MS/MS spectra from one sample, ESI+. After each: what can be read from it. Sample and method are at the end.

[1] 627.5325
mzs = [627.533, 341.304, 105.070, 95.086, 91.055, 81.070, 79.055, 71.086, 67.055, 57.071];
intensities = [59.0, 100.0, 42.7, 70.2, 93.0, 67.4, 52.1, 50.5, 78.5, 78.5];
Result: Ion formula probably C41H71O4+. Confidence 0.51. Retention time: 4.3 min.
Peak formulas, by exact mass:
57.071 = C4H9+
67.055 = C5H7+
71.086 = C5H11+
79.055 = C6H7+
81.070 = C6H9+
91.055 = C7H7+
95.086 = C7H11+
105.070 = C8H9+
341.304 = C21H41O3+
627.533 = precursor

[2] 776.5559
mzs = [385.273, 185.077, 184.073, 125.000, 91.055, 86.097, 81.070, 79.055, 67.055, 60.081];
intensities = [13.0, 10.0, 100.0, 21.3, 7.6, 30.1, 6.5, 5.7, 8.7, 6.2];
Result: Ion formula probably C45H79NO7P+. Confidence 0.85. Retention time: 4.7 min.
Peak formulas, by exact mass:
60.081 = C3H10N+
67.055 = C5H7+
79.055 = C6H7+
81.070 = C6H9+
86.097 = C5H12N+
91.055 = C7H7+
125.000 = C2H6O4P+
184.073 = C5H15NO4P+

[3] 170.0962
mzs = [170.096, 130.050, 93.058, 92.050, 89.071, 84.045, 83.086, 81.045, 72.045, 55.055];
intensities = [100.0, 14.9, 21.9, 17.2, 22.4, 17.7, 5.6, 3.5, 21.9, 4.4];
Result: The ion is C12H12N+. Retention time: 4.2 min.

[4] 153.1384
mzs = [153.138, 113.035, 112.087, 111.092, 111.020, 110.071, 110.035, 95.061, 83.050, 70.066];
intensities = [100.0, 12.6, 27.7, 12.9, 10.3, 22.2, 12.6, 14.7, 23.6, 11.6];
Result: The ion is C9H17N2+. This scan alone may not settle the call. Retention time: 4.5 min.

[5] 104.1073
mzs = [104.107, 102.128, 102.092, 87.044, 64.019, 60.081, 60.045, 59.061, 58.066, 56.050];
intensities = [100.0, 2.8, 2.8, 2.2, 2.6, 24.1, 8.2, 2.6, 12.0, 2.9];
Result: Ion formula probably C5H14NO+. May be an in-source fragment. Confidence 0.83. Retention time: 4.6 min.
Peak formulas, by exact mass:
56.050 = C3H6N+ loss of C2H8O
58.066 = C3H8N+ loss of C2H6O
60.045 = C2H6NO+ loss of C3H8
60.081 = C3H10N+ loss of C2H4O
104.107 = precursor

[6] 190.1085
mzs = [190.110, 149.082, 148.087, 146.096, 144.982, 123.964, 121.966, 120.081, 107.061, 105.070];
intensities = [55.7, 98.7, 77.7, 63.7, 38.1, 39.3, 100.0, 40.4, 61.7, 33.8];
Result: The ion is C9H12N5+. Confidence 0.92. Retention time: 4.6 min.
Peak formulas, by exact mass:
107.061 = C6H7N2+ loss of C3H5N3
148.087 = C8H10N3+ loss of CH2N2
149.082 = C7H9N4+ loss of C2H3N
190.110 = precursor

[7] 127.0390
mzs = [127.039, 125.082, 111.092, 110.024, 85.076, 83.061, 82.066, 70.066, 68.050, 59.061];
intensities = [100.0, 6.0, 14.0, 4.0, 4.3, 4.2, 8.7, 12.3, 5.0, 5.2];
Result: No formula scored well. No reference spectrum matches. Retention time: 4.7 min.

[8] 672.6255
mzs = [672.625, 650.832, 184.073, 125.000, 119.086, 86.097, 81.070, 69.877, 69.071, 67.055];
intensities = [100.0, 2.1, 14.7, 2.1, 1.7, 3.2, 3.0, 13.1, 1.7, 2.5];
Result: Small ions: 119.086 C9H11+, 86.097 C5H12N+, 81.070 C6H9+, 69.071 C5H9+, 67.055 C5H7+. No formula scored well. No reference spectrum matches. Retention time: 4.6 min.

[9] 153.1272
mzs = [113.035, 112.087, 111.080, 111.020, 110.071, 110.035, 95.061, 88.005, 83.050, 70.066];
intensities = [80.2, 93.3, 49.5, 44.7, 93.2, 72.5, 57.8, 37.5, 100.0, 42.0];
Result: Mass differences fit C3H6 to 111.080. Small ions: 110.071 C5H8N3+, 95.061 C5H7N2+, 83.050 C5H7O+. No formula scored well. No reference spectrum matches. Retention time: 4.2 min.

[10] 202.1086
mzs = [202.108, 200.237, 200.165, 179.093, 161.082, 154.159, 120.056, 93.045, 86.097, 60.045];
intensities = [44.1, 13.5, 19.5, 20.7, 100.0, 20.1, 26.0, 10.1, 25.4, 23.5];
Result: The ion is C10H12N5+. This scan alone may not settle the call. Confidence 0.95. Retention time: 4.5 min.
Peak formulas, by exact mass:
93.045 = C5H5N2+
120.056 = C6H6N3+ loss of C4H6N2
161.082 = C8H9N4+ loss of C2H3N
202.108 = precursor

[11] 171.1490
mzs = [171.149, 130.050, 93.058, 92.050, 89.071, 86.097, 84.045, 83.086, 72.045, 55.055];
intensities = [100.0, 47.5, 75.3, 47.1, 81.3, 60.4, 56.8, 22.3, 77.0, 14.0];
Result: Ion C9H19N2O+, likely [M+H]+ of C9H18N2O; structure open. Confidence 0.87. Retention time: 4.3 min.
Peak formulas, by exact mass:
55.055 = C4H7+
72.045 = C3H6NO+ loss of C6H13N
83.086 = C6H11+ loss of C3H8N2O
84.045 = C4H6NO+ loss of C5H13N
86.097 = C5H12N+ loss of C4H7NO
89.071 = C3H9N2O+ loss of C6H10
92.050 = C6H6N+ loss of C3H13NO
93.058 = C6H7N+•
171.149 = precursor
Ranked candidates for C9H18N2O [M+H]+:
0.35 3-Cyclohexyl-1,1-dimethylurea, CN(C)C(=O)NC1CCCCC1
0.65 not listed

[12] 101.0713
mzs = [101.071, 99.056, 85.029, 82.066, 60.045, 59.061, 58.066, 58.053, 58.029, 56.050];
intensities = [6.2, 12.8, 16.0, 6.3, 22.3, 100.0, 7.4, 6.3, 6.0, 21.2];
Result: Ion C4H9N2O+, likely [M+H]+ of C4H8N2O; structure open. Confidence 0.81. Retention time: 4.6 min.
Peak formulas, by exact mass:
56.050 = C3H6N+ loss of CH3NO
58.029 = C2H4NO+ loss of C2H5N
58.066 = C3H8N+ loss of HNCO
59.061 = C2H7N2+ loss of C2H2O
60.045 = C2H6NO+ loss of C2H3N
101.071 = precursor

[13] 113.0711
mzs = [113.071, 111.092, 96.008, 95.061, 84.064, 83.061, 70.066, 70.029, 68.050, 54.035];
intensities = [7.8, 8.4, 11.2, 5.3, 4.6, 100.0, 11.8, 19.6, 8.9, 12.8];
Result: Ion C5H9N2O+, likely [M+H]+ of C5H8N2O; structure open. Confidence 0.87. Retention time: 4.3 min.
Peak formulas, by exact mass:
54.035 = C3H4N+ loss of C2H5NO
68.050 = C4H6N+ loss of CH3NO
70.029 = C3H4NO+ loss of C2H5N
70.066 = C4H8N+ loss of HNCO
83.061 = C4H7N2+ loss of CH2O
95.061 = C5H7N2+ loss of H2O
113.071 = precursor

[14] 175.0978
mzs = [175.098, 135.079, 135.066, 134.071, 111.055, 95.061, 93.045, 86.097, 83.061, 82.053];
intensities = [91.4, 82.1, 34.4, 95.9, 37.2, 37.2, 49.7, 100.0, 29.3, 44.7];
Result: The ion is C9H11N4+. Confidence 0.99. Retention time: 4.5 min.
Peak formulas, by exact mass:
83.061 = C4H7N2+ loss of C5H4N2
93.045 = C5H5N2+ loss of C4H6N2
95.061 = C5H7N2+ loss of C4H4N2
134.071 = C7H8N3+ loss of C2H3N
135.066 = C6H7N4+ loss of C3H4
135.079 = C7H9N3+•
175.098 = precursor

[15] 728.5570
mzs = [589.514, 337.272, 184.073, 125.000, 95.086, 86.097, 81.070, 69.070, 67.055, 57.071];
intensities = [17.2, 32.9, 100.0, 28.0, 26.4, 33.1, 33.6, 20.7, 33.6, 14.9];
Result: Ion formula probably C41H79NO7P+. This scan alone may not settle the call. Confidence 0.80. Retention time: 4.4 min.
Peak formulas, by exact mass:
57.071 = C4H9+
67.055 = C5H7+
69.070 = C5H9+
81.070 = C6H9+
86.097 = C5H12N+
95.086 = C7H11+
125.000 = C2H6O4P+
184.073 = C5H15NO4P+
337.272 = C21H37O3+

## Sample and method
Organism: Mus musculus
Acquired on: Q Exactive Plus
Treatment: infected, benznidazole
Strain: C3H/HeJ
Time: 17 days after infection
Material: oesophagus
Method: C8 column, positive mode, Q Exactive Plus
Health: acute Chagas disease
Study: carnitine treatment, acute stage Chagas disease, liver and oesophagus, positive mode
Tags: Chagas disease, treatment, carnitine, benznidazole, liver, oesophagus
